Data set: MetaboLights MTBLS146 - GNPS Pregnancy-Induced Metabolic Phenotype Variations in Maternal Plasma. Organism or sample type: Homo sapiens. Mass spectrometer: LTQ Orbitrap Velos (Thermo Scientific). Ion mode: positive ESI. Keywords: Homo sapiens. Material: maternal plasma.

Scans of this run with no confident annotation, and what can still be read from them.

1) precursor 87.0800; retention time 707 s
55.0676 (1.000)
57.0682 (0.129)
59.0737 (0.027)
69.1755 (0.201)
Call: Composition C5H11O+; not identified further. A better scan would help confirm this. Much of the strong signal is not assigned to this ion.

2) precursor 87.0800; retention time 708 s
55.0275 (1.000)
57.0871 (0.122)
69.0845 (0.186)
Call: Ion formula probably C5H11O+. Much of the strong signal is not assigned to this ion.

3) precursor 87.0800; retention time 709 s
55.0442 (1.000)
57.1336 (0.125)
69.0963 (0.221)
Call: Ion formula probably C5H11O+. A better scan would help confirm this. Much of the strong signal is not assigned to this ion.

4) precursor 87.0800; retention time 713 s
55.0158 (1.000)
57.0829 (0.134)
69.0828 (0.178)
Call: Ion formula probably C5H11O+. Much of the strong signal is not assigned to this ion.

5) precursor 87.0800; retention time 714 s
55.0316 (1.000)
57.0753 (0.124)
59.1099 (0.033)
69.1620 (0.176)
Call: Ion formula probably C5H11O+. A better scan would help confirm this. Much of the strong signal is not assigned to this ion.

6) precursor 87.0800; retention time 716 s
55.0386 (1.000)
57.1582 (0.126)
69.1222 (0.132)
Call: Ion formula probably C5H11O+. A better scan would help confirm this. Much of the strong signal is not assigned to this ion.

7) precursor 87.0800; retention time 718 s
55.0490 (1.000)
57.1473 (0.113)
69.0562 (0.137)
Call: Ion formula probably C5H11O+. Much of the strong signal is not assigned to this ion.

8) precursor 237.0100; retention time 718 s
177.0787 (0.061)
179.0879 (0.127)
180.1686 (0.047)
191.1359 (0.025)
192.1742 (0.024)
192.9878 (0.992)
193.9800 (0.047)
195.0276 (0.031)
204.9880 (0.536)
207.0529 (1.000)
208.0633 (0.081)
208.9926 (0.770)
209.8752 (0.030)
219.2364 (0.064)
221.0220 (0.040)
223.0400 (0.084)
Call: Likely inorganic or metal-containing ion. A better scan would help confirm this. Estimated probability 0.65.

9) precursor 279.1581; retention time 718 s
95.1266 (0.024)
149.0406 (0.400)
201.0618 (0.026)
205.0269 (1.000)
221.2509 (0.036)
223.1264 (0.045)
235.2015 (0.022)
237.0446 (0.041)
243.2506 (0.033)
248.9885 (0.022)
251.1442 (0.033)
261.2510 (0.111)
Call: Composition C16H23O4+; not identified further. A better scan would help confirm this. Much of the strong signal is not assigned to this ion.

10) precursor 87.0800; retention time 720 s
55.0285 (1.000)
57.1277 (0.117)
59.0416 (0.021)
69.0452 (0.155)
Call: Ion formula probably C5H11O+. A better scan would help confirm this. Much of the strong signal is not assigned to this ion.

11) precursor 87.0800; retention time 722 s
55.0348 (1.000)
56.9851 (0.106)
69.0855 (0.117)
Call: Ion formula probably C5H11O+. Much of the strong signal is not assigned to this ion.

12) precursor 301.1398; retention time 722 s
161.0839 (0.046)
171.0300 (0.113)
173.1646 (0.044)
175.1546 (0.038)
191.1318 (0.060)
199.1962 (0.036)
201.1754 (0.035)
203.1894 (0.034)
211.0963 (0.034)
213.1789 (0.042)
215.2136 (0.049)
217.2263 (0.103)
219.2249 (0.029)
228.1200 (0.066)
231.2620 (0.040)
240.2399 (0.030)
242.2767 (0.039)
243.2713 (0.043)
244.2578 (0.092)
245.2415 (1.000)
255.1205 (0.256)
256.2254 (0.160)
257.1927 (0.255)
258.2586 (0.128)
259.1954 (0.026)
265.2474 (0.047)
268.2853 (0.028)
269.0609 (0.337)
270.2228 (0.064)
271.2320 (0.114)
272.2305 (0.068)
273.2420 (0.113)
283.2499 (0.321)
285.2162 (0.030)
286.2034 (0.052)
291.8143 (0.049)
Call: Ion formula probably C16H22NaO4+. Another ion of the same compound would help confirm this. Much of the strong signal is not assigned to this ion.

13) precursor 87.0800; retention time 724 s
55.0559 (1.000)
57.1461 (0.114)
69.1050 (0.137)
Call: Composition C5H11O+; not identified further. A better scan would help confirm this. Much of the strong signal is not assigned to this ion.

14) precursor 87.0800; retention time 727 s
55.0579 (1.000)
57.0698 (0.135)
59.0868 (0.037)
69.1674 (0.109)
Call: Ion formula probably C5H11O+. Much of the strong signal is not assigned to this ion.

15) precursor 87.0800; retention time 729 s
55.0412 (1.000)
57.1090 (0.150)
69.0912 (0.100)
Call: Ion formula probably C5H11O+. A better scan would help confirm this. Much of the strong signal is not assigned to this ion.
